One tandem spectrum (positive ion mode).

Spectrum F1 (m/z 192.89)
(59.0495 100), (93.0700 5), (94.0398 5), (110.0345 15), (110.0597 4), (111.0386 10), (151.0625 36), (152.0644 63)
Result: No annotation. Retention time: 7.3 min.

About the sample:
Organism or sample type: Homo sapiens
Instrument: Q Exactive
Preparation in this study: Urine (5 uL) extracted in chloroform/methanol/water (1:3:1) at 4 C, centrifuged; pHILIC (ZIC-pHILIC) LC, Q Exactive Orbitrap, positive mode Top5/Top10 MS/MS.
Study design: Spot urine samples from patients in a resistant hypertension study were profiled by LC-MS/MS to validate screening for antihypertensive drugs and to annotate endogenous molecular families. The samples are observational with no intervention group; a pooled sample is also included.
Sample metadata: smoking: NonSmoker; method: pHILIC, Q Exactive, positive mode MS/MS; extract: chloroform/methanol/water (1:3:1); clinical group: resistant hypertension patients; material: urine
Project: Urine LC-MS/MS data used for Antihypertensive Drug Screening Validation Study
